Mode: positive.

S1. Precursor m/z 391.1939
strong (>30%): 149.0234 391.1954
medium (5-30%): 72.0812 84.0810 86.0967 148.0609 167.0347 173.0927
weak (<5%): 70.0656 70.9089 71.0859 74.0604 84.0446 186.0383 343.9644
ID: Low-mass fragments fit 173.0927 C7H13N2O3+, 148.0609 C5H10NO4+, 86.0967 C5H12N+, 84.0810 C5H10N+, 84.0446 C4H6NO+, 74.0604 C3H8NO+, 72.0812 C4H10N+, 71.0859 C5H11+, 70.0656 C4H8N+. It comes off at 30 s.

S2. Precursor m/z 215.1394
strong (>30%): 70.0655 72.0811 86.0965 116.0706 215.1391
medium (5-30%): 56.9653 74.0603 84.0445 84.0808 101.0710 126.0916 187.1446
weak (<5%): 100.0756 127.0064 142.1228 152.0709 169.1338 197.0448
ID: Likely Valylproline, CC(C)C(N)C(=O)N1CCCC1C(=O)O or a close isomer (C10H18N2O3, [M+H]+). Likely class: Carboxylic acids and derivatives. It comes off at 31 s.
Annotated peaks: m/z 70.0655 C4H8N+; m/z 72.0811 C4H10N+; m/z 74.0603 C3H8NO+; m/z 84.0445 C4H6NO+; m/z 84.0808 C5H10N+; m/z 86.0965 C5H12N+; m/z 101.0710 C4H9N2O+; m/z 116.0706 C5H10NO2+; m/z 126.0916 C7H12NO+; m/z 152.0709 C8H10NO2+; m/z 169.1338 C9H17N2O+; m/z 187.1446 C9H19N2O2+; m/z 215.1391 C10H19N2O3+ (precursor)
Possible structures for C10H18N2O3 [M+H]+ (probability): Valylproline, CC(C)C(N)C(=O)N1CCCC1C(=O)O: 0.70; other: 0.30

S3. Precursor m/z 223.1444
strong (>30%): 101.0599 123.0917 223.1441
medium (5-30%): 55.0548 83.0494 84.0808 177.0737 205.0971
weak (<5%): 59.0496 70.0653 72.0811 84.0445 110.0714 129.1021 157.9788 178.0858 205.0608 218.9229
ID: Ion formula probably C12H19N2O2+. This scan alone may not settle the call. It comes off at 31 s.
Annotated peaks: m/z 55.0548 C4H7+; m/z 59.0496 C3H7O+; m/z 70.0653 C4H8N+; m/z 72.0811 C4H10N+; m/z 83.0494 C5H7O+; m/z 84.0445 C4H6NO+; m/z 84.0808 C5H10N+; m/z 101.0599 C5H9O2+; m/z 123.0917 C7H11N2+; m/z 129.1021 C6H13N2O+; m/z 178.0858 C10H12NO2+; m/z 223.1441 C12H19N2O2+ (precursor)

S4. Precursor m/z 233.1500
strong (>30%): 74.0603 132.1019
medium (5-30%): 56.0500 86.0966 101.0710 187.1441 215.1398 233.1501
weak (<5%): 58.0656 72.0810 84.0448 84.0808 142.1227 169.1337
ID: Ion C10H21N2O4+, likely [M+H]+ of C10H20N2O4; structure open. Likely class: Carboxylic acids and derivatives. It comes off at 31 s.
Annotated peaks: m/z 56.0500 C3H6N+; m/z 74.0603 C3H8NO+; m/z 86.0966 C5H12N+; m/z 101.0710 C4H9N2O+; m/z 132.1019 C6H14NO2+; m/z 187.1441 C9H19N2O2+; m/z 215.1398 C10H19N2O3+; m/z 233.1501 C10H21N2O4+ (precursor)
Possible structures for C10H20N2O4 [M+H]+ (probability): Threonylleucine, CC(C)CC(NC(=O)C(N)C(C)O)C(=O)O: 0.30; Thr-Ile, CCC(C)C(NC(=O)C(N)C(C)O)C(=O)O: 0.10; other: 0.60

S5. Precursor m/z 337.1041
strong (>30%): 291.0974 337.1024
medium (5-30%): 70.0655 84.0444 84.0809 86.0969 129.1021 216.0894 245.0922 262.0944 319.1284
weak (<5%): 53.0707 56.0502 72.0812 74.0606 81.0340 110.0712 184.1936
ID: Ion formula probably C15H17N2O7+. It comes off at 31 s.
Annotated peaks: m/z 56.0502 C3H6N+; m/z 70.0655 C4H8N+; m/z 72.0812 C4H10N+; m/z 74.0606 C3H8NO+; m/z 81.0340 C5H5O+; m/z 84.0444 C4H6NO+; m/z 84.0809 C5H10N+; m/z 86.0969 C5H12N+; m/z 216.0894 C12H12N2O2+•; m/z 245.0922 C13H13N2O3+; m/z 291.0974 C14H15N2O5+; m/z 337.1024 C15H17N2O7+ (precursor)

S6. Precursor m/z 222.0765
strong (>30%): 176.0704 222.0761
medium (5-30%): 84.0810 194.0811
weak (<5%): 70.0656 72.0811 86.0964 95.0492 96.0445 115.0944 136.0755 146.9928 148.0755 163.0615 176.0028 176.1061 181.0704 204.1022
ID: Precursor loses CH2O2 to 176.0704. Tentative formulas, best first: C11H12NO4+ 0.80. The first would be C11H11NO4 as [M+H]+. Under C11H12NO4+: fragments: 194.0811 C10H12NO3+, 176.0704 C10H10NO2+, 96.0445 C5H6NO+, 70.0656 C4H8N+. It comes off at 32 s.

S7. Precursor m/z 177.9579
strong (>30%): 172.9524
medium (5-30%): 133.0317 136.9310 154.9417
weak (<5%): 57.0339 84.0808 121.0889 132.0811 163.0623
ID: Likely inorganic or metal-containing ion. It comes off at 32 s.

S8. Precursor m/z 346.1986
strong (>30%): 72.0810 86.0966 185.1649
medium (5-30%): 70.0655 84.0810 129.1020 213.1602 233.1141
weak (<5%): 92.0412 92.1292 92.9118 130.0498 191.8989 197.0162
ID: Ion C15H28N3O6+, likely [M+H]+ of C15H27N3O6; structure open. Likely class: Polypeptides. It comes off at 33 s.
Annotated peaks: m/z 70.0655 C4H8N+; m/z 72.0810 C4H10N+; m/z 84.0810 C5H10N+; m/z 86.0966 C5H12N+; m/z 129.1020 C6H13N2O+; m/z 130.0498 C5H8NO3+; m/z 185.1649 C10H21N2O+; m/z 213.1602 C11H21N2O2+; m/z 233.1141 C9H17N2O5+
Possible structures for C15H27N3O6 [M+H]+ (probability): Leu-Val-Asp, CC(C)CC(N)C(=O)NC(C(=O)NC(CC(=O)O)C(=O)O)C(C)C: 0.30; Ile-Val-Asp, CCC(C)C(N)C(=O)NC(C(=O)NC(CC(=O)O)C(=O)O)C(C)C: 0.10; other: 0.60

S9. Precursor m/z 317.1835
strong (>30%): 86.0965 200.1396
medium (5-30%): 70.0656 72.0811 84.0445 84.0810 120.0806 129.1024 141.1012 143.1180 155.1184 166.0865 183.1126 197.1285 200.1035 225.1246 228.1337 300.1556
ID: Low-mass fragments fit 166.0865 C9H12NO2+, 155.1184 C8H15N2O+, 143.1180 C7H15N2O+, 129.1024 C6H13N2O+, 120.0806 C8H10N+, 86.0965 C5H12N+, 84.0810 C5H10N+, 84.0445 C4H6NO+, 72.0811 C4H10N+, 70.0656 C4H8N+. It comes off at 33 s.

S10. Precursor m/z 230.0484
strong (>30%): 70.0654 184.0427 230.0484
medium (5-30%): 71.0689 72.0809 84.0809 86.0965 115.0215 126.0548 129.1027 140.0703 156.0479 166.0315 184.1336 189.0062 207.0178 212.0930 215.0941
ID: Ion C9H12NO4S+, likely [M+H]+ of C9H11NO4S; structure open. Likely class: Carboxylic acids and derivatives. It comes off at 35 s.
Annotated peaks: m/z 70.0654 C4H8N+; m/z 84.0809 C5H10N+; m/z 115.0215 C5H7OS+; m/z 126.0548 C6H8NO2+; m/z 140.0703 C7H10NO2+; m/z 156.0479 C7H10NOS+; m/z 166.0315 C8H8NOS+; m/z 184.0427 C8H10NO2S+; m/z 230.0484 C9H12NO4S+ (precursor)
Possible structures for C9H11NO4S [M+H]+ (probability): CC1=C(C)C(=O)N(C(CS)C(=O)O)C1=O (in silico): 0.07; CC1=C(O)C(=O)C2(C)SCC(C(=O)O)N12: 0.05; other: 0.88

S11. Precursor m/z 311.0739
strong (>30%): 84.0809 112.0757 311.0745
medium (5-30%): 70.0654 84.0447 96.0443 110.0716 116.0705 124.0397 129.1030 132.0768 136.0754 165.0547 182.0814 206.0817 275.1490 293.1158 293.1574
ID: Low-mass fragments fit 136.0754 C8H10NO+, 124.0397 C6H6NO2+, 116.0705 C5H10NO2+, 110.0716 C5H8N3+, 96.0443 C5H6NO+, 84.0809 C5H10N+, 84.0447 C4H6NO+, 70.0654 C4H8N+. It comes off at 35 s.

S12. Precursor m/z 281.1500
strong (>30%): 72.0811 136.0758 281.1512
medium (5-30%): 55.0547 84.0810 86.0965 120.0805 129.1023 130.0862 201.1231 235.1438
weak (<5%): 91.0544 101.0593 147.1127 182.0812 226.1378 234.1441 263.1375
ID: [M+H]+ of C14H20N2O4; a weak lead is Val-Tyr, CC(C)C(N)C(=O)NC(Cc1ccc(O)cc1)C(=O)O or something close to it. Likely class: Carboxylic acids and derivatives. It comes off at 36 s.
Annotated peaks: m/z 55.0547 C4H7+; m/z 72.0811 C4H10N+; m/z 84.0810 C5H10N+; m/z 86.0965 C5H12N+; m/z 91.0544 C7H7+; m/z 101.0593 C5H9O2+; m/z 120.0805 C8H10N+; m/z 129.1023 C6H13N2O+; m/z 130.0862 C6H12NO2+; m/z 136.0758 C8H10NO+; m/z 201.1231 C9H17N2O3+; m/z 235.1438 C13H19N2O2+; m/z 281.1512 C14H21N2O4+ (precursor)
Possible structures for C14H20N2O4 [M+H]+ (probability): Val-Tyr, CC(C)C(N)C(=O)NC(Cc1ccc(O)cc1)C(=O)O: 0.21; Tyrosyl-Valine, CC(C)C(NC(=O)C(N)Cc1ccc(O)cc1)C(=O)O: 0.05; other: 0.74

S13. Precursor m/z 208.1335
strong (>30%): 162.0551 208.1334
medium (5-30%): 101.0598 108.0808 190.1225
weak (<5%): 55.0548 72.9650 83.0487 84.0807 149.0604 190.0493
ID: Ion formula probably C12H18NO2+. The call may need more than this one scan. It comes off at 38 s.

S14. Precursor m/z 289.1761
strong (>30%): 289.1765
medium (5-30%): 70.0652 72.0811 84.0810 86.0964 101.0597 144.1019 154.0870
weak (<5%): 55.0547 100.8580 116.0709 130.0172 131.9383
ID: Ion C13H25N2O5+, likely [M+H]+ of C13H24N2O5; structure open. This scan alone may not settle the call. It comes off at 38 s.
Annotated peaks: m/z 55.0547 C4H7+; m/z 70.0652 C4H8N+; m/z 72.0811 C4H10N+; m/z 84.0810 C5H10N+; m/z 86.0964 C5H12N+; m/z 101.0597 C5H9O2+; m/z 116.0709 C5H10NO2+; m/z 144.1019 C7H14NO2+; m/z 154.0870 C8H12NO2+; m/z 289.1765 C13H25N2O5+ (precursor)

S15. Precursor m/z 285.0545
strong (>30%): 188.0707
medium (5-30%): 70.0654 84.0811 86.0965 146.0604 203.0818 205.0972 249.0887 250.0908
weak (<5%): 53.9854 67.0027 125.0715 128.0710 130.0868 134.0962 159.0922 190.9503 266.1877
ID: Precursor loses SO3 to 205.0972. Low-mass fragments fit 84.0811 C5H10N+, 70.0654 C4H8N+. Tentative formulas, best first: C11H13N2O5S+ 0.13. It comes off at 39 s.

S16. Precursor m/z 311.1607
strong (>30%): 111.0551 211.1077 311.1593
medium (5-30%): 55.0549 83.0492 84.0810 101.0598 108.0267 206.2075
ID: Low-mass fragments fit 111.0551 C5H7N2O+, 101.0598 C5H9O2+, 84.0810 C5H10N+, 83.0492 C5H7O+. Tentative formulas, best first: C15H23N2O5+ 0.25. It comes off at 51 s.

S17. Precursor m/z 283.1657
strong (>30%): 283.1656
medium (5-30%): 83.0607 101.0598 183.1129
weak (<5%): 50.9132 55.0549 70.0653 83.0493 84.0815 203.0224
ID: Ion formula probably C14H23N2O4+. It comes off at 52 s.
Annotated peaks: m/z 55.0549 C4H7+; m/z 70.0653 C4H8N+; m/z 83.0493 C5H7O+; m/z 83.0607 C4H7N2+; m/z 84.0815 C5H10N+; m/z 101.0598 C5H9O2+; m/z 183.1129 C9H15N2O2+; m/z 283.1656 C14H23N2O4+ (precursor)
Possible structures for C14H23N2O4 [M]+ (probability): Cc1n(CCCCC(=O)O)cc[n+]1CCCCC(=O)O (in silico): 0.16; other: 0.84

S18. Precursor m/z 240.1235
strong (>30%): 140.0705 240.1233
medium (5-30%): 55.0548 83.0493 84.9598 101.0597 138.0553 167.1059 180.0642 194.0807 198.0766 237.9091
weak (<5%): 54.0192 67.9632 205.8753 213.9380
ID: Precursor loses C3H6 to 198.0766. Low-mass fragments fit 140.0705 C7H10NO2+, 138.0553 C7H8NO2+, 101.0597 C5H9O2+, 83.0493 C5H7O+. Tentative formulas, best first: C12H18NO4+ 0.41. It comes off at 64 s.

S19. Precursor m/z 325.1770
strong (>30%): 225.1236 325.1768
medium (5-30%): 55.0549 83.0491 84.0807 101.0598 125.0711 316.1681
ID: Low-mass fragments fit 125.0711 C6H9N2O+, 101.0598 C5H9O2+, 84.0807 C5H10N+, 83.0491 C5H7O+. It comes off at 66 s.

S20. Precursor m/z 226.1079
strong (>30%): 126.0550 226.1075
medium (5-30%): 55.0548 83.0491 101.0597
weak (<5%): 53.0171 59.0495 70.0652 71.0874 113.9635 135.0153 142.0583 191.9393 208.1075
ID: Ion formula probably C11H16NO4+. It comes off at 68 s.
Annotated peaks: m/z 55.0548 C4H7+; m/z 59.0495 C3H7O+; m/z 70.0652 C4H8N+; m/z 83.0491 C5H7O+; m/z 101.0597 C5H9O2+; m/z 126.0550 C6H8NO2+; m/z 226.1075 C11H16NO4+ (precursor)
Possible structures for C11H15NO4 [M+H]+ (probability): 5-(3-hydroxy-2-methyl-4-oxo-1-pyridinyl)pentanoic acid, Cc1c(O)c(=O)ccn1CCCCC(=O)O: 0.35; other: 0.65

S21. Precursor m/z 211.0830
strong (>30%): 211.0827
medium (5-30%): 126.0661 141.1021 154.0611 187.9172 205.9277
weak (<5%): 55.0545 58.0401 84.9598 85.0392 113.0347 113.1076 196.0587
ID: Tentatively 1,3,7-trimethyluric acid, Cn1c(=O)c2c(nc(O)n2C)n(C)c1=O (C8H10N4O3, [M+H]+). Likely class: Imidazopyrimidines. It comes off at 69 s.
Annotated peaks: m/z 55.0545 C4H7+; m/z 85.0392 C3H5N2O+; m/z 113.0347 C4H5N2O2+; m/z 126.0661 C5H8N3O+; m/z 154.0611 C6H8N3O2+; m/z 196.0587 C7H8N4O3+•; m/z 211.0827 C8H11N4O3+ (precursor)
Possible structures for C8H10N4O3 [M+H]+ (probability): 1,3,7-trimethyluric acid, Cn1c(=O)c2c(nc(O)n2C)n(C)c1=O: 0.69; 1,3,9-trimethyluric acid, Cn1c(=O)c2[nH]c(=O)n(C)c2n(C)c1=O: 0.06; 1,7,9-trimethyl-3H-purine-2,6,8-trione, Cn1c(=O)[nH]c2c(c1=O)n(C)c(=O)n2C: 0.06; other: 0.19

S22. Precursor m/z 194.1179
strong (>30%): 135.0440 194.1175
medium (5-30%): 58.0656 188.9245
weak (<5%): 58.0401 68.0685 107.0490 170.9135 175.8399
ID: [M]+ of C11H16NO2; a weak lead is (4-carboxyphenyl)methyl-trimethylazanium, C[N+](C)(C)Cc1ccc(C(=O)O)cc1 or something close to it. It comes off at 81 s.
Annotated peaks: m/z 58.0656 C3H8N+; m/z 107.0490 C7H7O+; m/z 135.0440 C8H7O2+; m/z 194.1175 C11H16NO2+ (precursor)
Possible structures for C11H16NO2 [M]+ (probability): (4-carboxyphenyl)methyl-trimethylazanium, C[N+](C)(C)Cc1ccc(C(=O)O)cc1: 0.39; (3-carboxyphenyl)methyl-trimethylazanium, C[N+](C)(C)Cc1cccc(C(=O)O)c1: 0.03; other: 0.58

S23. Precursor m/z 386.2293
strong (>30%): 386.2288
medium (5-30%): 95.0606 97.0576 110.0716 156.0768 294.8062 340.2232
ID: Ion formula probably C18H32N3O6+. It comes off at 88 s.
Annotated peaks: m/z 95.0606 C5H7N2+; m/z 110.0716 C5H8N3+; m/z 156.0768 C6H10N3O2+; m/z 340.2232 C17H30N3O4+; m/z 386.2288 C18H32N3O6+ (precursor)

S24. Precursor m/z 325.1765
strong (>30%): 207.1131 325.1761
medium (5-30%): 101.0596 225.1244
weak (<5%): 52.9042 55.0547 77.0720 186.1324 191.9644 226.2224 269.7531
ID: Low-mass fragments fit 101.0596 C5H9O2+, 55.0547 C4H7+. It comes off at 101 s.

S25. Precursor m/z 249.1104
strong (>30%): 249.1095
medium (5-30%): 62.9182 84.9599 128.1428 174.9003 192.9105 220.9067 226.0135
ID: Likely inorganic or metal-containing ion. It comes off at 109 s.

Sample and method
Source: Homo sapiens
Acquired on: Q Exactive
Treatment: Rox diet
Clinical group: rheumatoid arthritis
Material: feces
Time: 14 days before diet
Title: Pilot Data - Human Rheumatoid arthritis
Accession: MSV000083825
